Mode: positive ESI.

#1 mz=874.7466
Mz 184.072 Int 5, Mz 195.036 Int 11, Mz 196.037 Int 2, Mz 217.018 Int 54
Mz 551.465 Int 6, Mz 563.480 Int 8, Mz 565.482 Int 3, Mz 573.484 Int 2
Mz 575.478 Int 18, Mz 577.481 Int 5, Mz 577.513 Int 3, Mz 587.507 Int 3
Mz 589.485 Int 4, Mz 589.515 Int 3, Mz 591.512 Int 3, Mz 601.524 Int 4
Mz 603.498 Int 2, Mz 603.531 Int 6 [C37H72NaO4+], Mz 605.515 Int 4, Mz 680.622 Int 100
Mz 839.714 Int 9, Mz 857.726 Int 6 [C52H98NaO7+]
Assignment: Ion formula probably C52H101NNaO7+. Another ion of the same compound would help confirm this. RT 9.3 min.

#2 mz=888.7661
Mz 233.189 Int 1, Mz 261.220 Int 1, Mz 279.233 Int 1, Mz 287.238 Int 1
Mz 311.256 Int 1, Mz 313.272 Int 1, Mz 339.290 Int 3 [C21H39O3+], Mz 547.471 Int 8 [C35H63O4+]
Mz 549.487 Int 3 [C35H65O4+], Mz 563.464 Int 6, Mz 565.476 Int 3, Mz 571.468 Int 3
Mz 573.487 Int 9 [C37H65O4+], Mz 575.501 Int 27 [C37H67O4+], Mz 577.515 Int 2, Mz 588.467 Int 1
Mz 589.481 Int 38 [C37H65O5+], Mz 591.496 Int 24 [C37H67O5+], Mz 597.488 Int 1, Mz 599.502 Int 4 [C39H67O4+]
Mz 601.518 Int 16 [C39H69O4+], Mz 603.534 Int 19 [C39H71O4+], Mz 605.540 Int 1, Mz 615.502 Int 3 [C39H67O5+]
Mz 617.512 Int 22 [C39H69O5+], Mz 619.527 Int 3 [C39H71O5+], Mz 627.533 Int 6 [C41H71O4+], Mz 629.546 Int 2
Mz 830.702 Int 1, Mz 835.719 Int 2, Mz 853.724 Int 26, Mz 871.736 Int 16 [C55H99O7+]
Mz 888.761 Int 100 [precursor]
Assignment: Likely formula C55H98O7 ([M+NH4]+, ion C55H102NO7+). Class: Glycerolipids. RT 9.3 min.

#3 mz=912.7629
Mz 269.228 Int 1, Mz 289.254 Int 1, Mz 313.269 Int 1, Mz 327.258 Int 1
Mz 339.286 Int 2, Mz 549.488 Int 2 [C35H65O4+], Mz 561.448 Int 1, Mz 563.462 Int 3
Mz 565.484 Int 3 [C35H65O5+], Mz 571.465 Int 1, Mz 573.484 Int 4, Mz 575.500 Int 7
Mz 577.519 Int 4 [C37H69O4+], Mz 587.469 Int 1, Mz 589.481 Int 20 [C37H65O5+], Mz 591.497 Int 9 [C37H67O5+]
Mz 595.470 Int 2 [C39H63O4+], Mz 597.489 Int 1, Mz 599.503 Int 3 [C39H67O4+], Mz 601.516 Int 5
Mz 603.532 Int 2 [C39H71O4+], Mz 613.484 Int 9 [C39H65O5+], Mz 615.498 Int 3 [C39H67O5+], Mz 617.517 Int 1
Mz 621.489 Int 1, Mz 623.502 Int 2 [C41H67O4+], Mz 625.515 Int 5, Mz 627.535 Int 6 [C41H71O4+]
Mz 629.559 Int 1, Mz 639.499 Int 2 [C41H67O5+], Mz 641.517 Int 4 [C41H69O5+], Mz 653.545 Int 1
Mz 854.697 Int 1, Mz 877.725 Int 23 [C57H97O6+], Mz 895.731 Int 15, Mz 912.760 Int 100 [precursor]
Assignment: Ion formula probably C57H102NO7+. RT 9.3 min.

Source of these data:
Sample origin: Homo sapiens
Method: positive mode QTOF
Strain: Huh-7
Material: cultured liver cells
Dataset: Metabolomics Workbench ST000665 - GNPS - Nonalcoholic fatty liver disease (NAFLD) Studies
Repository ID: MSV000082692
